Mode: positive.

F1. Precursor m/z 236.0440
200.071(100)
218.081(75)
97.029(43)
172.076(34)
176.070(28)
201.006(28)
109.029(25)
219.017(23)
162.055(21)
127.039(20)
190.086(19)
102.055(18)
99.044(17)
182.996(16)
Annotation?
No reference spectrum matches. No formula scored well. Precursor loses NH3 to 219.017, H2O + NH3 to 201.006. Small ions: 127.039 C6H7O3+, 102.055 C4H8NO2+, 99.044 C5H7O2+, 97.029 C5H5O2+. Elutes at 0.3 min.

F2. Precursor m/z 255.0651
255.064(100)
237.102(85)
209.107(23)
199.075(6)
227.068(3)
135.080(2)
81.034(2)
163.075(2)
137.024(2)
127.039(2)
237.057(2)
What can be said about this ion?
Tentative composition C15H11O4+. Elutes at 2.1 min.

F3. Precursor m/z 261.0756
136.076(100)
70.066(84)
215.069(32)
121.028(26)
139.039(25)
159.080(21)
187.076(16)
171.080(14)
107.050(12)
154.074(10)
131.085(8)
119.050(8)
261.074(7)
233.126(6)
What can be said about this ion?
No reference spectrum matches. No formula scored well. Precursor loses CH2O2 to 215.069, C2H2O3 to 187.076. Small ions: 159.080 C11H11O+, 139.039 C7H7O3+, 131.085 C10H11+, 121.028 C7H5O2+, 107.050 C7H7O+, 70.066 C4H8N+. Commonly read as 70.066 (proline immonium), though other structures fit. Elutes at 2.2 min.

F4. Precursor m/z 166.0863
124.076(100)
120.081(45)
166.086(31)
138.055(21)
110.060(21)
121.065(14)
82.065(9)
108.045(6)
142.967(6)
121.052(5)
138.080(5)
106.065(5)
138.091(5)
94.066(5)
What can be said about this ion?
C9H12NO2+; most likely C9H11NO2 as [M+H]+. No structure assigned. Confidence 0.88. Elutes at 3.0 min.

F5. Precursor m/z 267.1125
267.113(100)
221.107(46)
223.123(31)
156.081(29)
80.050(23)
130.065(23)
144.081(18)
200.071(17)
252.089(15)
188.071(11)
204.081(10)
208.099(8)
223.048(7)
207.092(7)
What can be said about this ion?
C16H15N2O2+; most likely C16H14N2O2 as [M+H]+. No structure assigned. Confidence 0.88. Elutes at 3.1 min.
Possible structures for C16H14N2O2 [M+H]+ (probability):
  O=C(O)C1Cc2c([nH]c3ccccc23)C2C=CC=CN12 (in silico) (0.13)
  not listed (0.87)

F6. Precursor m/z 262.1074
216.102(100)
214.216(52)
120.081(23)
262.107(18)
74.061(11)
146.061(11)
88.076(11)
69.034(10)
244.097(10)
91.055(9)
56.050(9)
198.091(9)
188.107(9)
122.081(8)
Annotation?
C14H16NO4+; most likely C14H15NO4 as [M+H]+. No structure assigned. Confidence 0.81. Elutes at 3.5 min.

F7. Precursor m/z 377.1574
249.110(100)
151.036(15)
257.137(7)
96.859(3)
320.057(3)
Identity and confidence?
Fragment formulas: 257.137 C11H22NaO5+, 249.110 C12H18NaO4+, 151.036 C6H8NaO3+. Tentative composition C18H26NaO7+. Confidence 0.89. Elutes at 3.7 min.

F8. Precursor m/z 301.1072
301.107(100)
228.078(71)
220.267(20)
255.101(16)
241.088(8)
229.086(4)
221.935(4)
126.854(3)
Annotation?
C17H17O5+; most likely C17H16O5 as [M+H]+. No structure assigned. Confidence 0.84. Elutes at 4.0 min.

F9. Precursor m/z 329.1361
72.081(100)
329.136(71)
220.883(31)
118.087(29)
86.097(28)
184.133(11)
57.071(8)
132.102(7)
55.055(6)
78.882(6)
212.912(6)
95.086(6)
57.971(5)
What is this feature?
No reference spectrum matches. No formula scored well. Small ions: 132.102 C6H14NO2+, 118.087 C5H12NO2+, 95.086 C7H11+, 86.097 C5H12N+, 72.081 C4H10N+. Commonly read as 86.097 (leucine or isoleucine immonium), though other structures fit. Elutes at 4.2 min.

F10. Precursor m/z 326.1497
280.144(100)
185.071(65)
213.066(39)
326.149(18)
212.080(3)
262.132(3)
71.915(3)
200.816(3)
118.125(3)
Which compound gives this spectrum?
C18H20N3O3+; most likely C18H19N3O3 as [M+H]+. No structure assigned. Confidence 1.00. Elutes at 5.3 min.
Possible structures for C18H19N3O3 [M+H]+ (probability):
  CCC(C)C(NC(=O)c1cc2c(cn1)[nH]c1ccccc12)C(=O)O (0.05)
  CC(C)CC(NC(=O)c1nccc2c1[nH]c1ccccc12)C(=O)O (in silico) (0.04)
  CC(C)CC(NC(=O)c1cc2c(cn1)[nH]c1ccccc12)C(=O)O (0.03)
  not listed (0.88)

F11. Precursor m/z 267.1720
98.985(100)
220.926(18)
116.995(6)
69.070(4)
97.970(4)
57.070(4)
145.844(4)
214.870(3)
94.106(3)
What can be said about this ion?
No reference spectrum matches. Tentative formulas, best first: C12H28O4P+ (49% of fragment height). Top candidate: [M+H]+ of C12H27O4P. Under C12H28O4P+: assigned ions: 98.985 H4O4P+, 69.070 C5H9+. Elutes at 5.6 min.

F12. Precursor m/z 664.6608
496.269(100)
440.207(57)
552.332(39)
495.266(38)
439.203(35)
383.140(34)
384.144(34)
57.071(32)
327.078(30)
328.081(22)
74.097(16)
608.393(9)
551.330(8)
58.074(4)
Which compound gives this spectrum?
Fragment formulas: 74.097 C4H12N+, 57.071 C4H9+. Tentative composition C43H86NO3+. Much of the strong signal is not assigned to this ion. Elutes at 6.5 min.

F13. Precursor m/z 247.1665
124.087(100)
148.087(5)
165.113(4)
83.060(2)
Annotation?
Tentative composition C12H19N6+. Confidence 0.74. Elutes at 7.8 min.

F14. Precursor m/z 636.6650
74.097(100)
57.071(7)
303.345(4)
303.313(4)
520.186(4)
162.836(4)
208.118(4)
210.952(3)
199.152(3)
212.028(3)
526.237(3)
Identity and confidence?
Tentative composition C42H86NO2+. Confidence 0.68. Elutes at 8.0 min.

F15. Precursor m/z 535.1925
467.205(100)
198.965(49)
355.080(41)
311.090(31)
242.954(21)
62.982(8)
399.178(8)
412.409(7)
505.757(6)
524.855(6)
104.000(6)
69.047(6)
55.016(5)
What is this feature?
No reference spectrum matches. Tentative formulas, best first: C23H36O12P+ (68% of fragment height). Elutes at 8.1 min.

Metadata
Listed for the study as a whole: Botrytis cinerea, Bacillus subtilis
MS platform: Q Exactive HF
Study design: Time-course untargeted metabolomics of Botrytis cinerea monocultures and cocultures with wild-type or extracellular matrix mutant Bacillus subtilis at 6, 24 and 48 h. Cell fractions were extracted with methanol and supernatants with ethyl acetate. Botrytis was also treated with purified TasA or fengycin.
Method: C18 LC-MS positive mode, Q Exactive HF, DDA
Data set: Botrytis-Bacillus - Interaction
MassIVE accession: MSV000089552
